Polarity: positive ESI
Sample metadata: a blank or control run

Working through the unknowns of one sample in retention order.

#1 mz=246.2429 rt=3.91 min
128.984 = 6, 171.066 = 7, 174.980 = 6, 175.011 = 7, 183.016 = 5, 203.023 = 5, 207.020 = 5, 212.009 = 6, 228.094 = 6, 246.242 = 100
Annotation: Ion formula C14H32NO2+; adduct and structure open. A better scan would help confirm this.

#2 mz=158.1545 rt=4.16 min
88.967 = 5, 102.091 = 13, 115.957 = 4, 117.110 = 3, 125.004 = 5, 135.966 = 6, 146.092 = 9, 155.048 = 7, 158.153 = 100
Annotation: Ion formula C9H20NO+; adduct and structure open. A better scan would help confirm this.

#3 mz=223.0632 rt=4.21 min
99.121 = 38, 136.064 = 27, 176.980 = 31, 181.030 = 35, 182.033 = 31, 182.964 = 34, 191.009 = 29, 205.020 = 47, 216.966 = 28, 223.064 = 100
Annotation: Reads as siloxane background ion. A better scan would help confirm this.

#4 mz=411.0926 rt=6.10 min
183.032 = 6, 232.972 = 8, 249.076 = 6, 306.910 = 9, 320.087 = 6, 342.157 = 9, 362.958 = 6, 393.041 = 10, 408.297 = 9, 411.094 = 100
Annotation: Tentative composition C20H15F3N2NaO3+. This ion alone may not settle the call.

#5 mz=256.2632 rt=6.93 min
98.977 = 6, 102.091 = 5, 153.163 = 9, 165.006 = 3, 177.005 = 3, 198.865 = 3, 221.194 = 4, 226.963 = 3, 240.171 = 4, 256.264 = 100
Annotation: Tentative composition C16H34NO+.

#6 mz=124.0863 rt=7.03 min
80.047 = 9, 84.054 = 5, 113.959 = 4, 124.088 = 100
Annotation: Tentative composition C6H10N3+. A better scan would help confirm this.

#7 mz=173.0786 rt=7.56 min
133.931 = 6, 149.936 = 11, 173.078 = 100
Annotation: Reads as inorganic or metal-containing ion. A better scan would help confirm this.

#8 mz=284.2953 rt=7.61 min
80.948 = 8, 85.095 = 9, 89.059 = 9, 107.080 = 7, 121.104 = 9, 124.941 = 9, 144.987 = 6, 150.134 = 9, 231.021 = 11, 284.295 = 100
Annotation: Tentative composition C18H38NO+.

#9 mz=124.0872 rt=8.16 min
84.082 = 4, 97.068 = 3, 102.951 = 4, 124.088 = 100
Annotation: Ion formula C6H10N3+; adduct and structure open. A better scan would help confirm this.

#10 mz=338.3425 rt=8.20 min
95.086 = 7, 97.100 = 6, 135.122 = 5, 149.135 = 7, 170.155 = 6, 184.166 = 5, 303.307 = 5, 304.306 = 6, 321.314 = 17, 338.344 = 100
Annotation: Unassigned.

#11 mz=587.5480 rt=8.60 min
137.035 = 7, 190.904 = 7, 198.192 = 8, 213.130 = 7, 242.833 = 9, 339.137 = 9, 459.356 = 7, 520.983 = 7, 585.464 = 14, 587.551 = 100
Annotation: Tentative composition C36H72N2NaO2+. This ion alone may not settle the call.

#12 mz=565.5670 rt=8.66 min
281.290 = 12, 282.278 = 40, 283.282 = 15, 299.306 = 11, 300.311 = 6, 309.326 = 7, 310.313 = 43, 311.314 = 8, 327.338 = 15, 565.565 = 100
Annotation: Ion formula C36H73N2O2+; adduct and structure open. A better scan would help confirm this.

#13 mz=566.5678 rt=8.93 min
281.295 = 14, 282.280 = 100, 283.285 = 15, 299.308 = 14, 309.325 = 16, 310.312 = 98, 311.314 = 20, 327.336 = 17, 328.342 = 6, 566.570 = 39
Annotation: Tentatively N-[2-(hexadecanoylamino)ethyl]octadecanamide, CCCCCCCCCCCCCCCCCC(=O)NCCNC(=O)CCCCCCCCCCCCCCC or a related isomer (C36H72N2O2, [M+H]+). The selected precursor is its M+1 isotope peak.

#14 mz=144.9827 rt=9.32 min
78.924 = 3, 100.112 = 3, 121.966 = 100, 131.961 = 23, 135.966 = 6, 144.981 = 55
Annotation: Reads as inorganic or metal-containing ion.

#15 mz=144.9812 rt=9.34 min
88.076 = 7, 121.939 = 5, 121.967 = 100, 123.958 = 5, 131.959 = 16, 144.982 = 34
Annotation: Reads as inorganic or metal-containing ion.

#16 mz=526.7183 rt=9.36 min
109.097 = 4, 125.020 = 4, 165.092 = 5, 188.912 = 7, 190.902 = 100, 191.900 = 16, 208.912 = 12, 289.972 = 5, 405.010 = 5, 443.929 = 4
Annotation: Reads as inorganic or metal-containing ion.

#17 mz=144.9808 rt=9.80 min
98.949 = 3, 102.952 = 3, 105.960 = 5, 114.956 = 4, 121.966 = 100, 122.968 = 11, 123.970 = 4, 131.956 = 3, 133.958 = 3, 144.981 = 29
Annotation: Reads as inorganic or metal-containing ion.

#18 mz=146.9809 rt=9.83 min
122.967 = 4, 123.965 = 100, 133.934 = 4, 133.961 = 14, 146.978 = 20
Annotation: Reads as inorganic or metal-containing ion.

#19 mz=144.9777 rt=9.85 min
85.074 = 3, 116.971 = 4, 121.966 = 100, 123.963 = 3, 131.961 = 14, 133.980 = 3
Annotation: Reads as inorganic or metal-containing ion. A better scan would help confirm this.

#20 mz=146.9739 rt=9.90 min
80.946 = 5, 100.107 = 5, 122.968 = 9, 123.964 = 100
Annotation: Reads as inorganic or metal-containing ion.

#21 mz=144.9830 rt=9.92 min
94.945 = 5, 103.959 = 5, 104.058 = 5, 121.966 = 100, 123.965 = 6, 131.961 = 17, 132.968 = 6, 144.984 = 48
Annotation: Reads as inorganic or metal-containing ion.

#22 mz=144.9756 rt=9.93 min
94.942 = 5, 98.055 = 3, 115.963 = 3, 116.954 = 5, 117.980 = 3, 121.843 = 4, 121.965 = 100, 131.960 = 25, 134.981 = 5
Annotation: Reads as inorganic or metal-containing ion. A better scan would help confirm this.

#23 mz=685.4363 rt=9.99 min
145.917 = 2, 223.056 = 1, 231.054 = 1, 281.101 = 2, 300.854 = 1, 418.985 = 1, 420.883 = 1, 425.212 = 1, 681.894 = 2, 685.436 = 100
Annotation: Ion formula C42H63NaO4P+; adduct and structure open. This ion alone may not settle the call.

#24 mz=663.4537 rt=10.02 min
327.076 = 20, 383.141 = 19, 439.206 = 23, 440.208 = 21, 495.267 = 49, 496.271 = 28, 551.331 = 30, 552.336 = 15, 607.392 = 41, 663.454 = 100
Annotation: [M+H]+ of C42H63O4P, probably Tris(2,4-di-tert-butylphenyl)phosphate, CC(C)(C)c1ccc(OP(=O)(Oc2ccc(C(C)(C)C)cc2C(C)(C)C)Oc2ccc(C(C)(C)C)cc2C(C)(C)C)c(C(C)(C)C)c1. Likely class: Organic phosphoric acids and derivatives.
Peaks: 383.141 = C22H24O4P+; 495.267 = C30H40O4P+; 496.271 = C30H41O4P+•; 607.392 = C38H56O4P+ (C4H8 lost); 663.454 = C42H64O4P+ (precursor)
Candidates for C42H63O4P [M+H]+, with the chance of each: Tris(2,4-di-tert-butylphenyl)phosphate, CC(C)(C)c1ccc(OP(=O)(Oc2ccc(C(C)(C)C)cc2C(C)(C)C)Oc2ccc(C(C)(C)C)cc2C(C)(C)C)c(C(C)(C)C)c1: 78%; other: 22%

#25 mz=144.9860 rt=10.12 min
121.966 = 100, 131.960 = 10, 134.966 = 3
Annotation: Tentative composition C5H2N2NaS+. Much of the strong signal is not assigned to this ion.

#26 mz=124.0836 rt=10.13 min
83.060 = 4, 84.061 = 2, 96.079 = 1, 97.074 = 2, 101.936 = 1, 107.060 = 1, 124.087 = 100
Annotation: Unknown.

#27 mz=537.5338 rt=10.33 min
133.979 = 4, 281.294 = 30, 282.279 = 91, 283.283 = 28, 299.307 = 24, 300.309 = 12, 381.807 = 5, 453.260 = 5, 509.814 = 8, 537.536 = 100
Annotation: Ion C34H69N2O2+, likely [M+H]+ of C34H68N2O2; structure open. A better scan would help confirm this.
Peaks: 281.294 = C18H37N2+; 282.279 = C18H36NO+; 537.536 = C34H69N2O2+ (precursor)
Candidates for C34H68N2O2 [M+H]+, with the chance of each: N-[2-(hexadecanoylamino)ethyl]hexadecanamide, CCCCCCCCCCCCCCCC(=O)NCCNC(=O)CCCCCCCCCCCCCCC: 25%; 2-hexyl-N-[2-(2-hexyldecanoylamino)ethyl]decanamide, CCCCCCCCC(CCCCCC)C(=O)NCCNC(=O)C(CCCCCC)CCCCCCCC: 5%; other: 70%

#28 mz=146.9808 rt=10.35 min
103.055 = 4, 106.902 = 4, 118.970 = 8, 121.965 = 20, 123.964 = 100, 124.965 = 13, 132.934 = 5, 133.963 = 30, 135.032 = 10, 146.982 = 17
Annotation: Reads as inorganic or metal-containing ion.

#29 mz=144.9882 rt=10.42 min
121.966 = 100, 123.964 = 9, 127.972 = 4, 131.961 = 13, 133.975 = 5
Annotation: Reads as inorganic or metal-containing ion.

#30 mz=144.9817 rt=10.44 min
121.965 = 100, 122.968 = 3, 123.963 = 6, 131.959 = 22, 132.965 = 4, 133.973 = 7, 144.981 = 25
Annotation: Reads as inorganic or metal-containing ion.

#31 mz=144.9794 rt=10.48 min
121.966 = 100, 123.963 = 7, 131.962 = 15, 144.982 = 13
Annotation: Reads as inorganic or metal-containing ion.

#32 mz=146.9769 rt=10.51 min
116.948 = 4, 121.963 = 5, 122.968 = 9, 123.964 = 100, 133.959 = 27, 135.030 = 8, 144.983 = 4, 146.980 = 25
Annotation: Reads as inorganic or metal-containing ion.
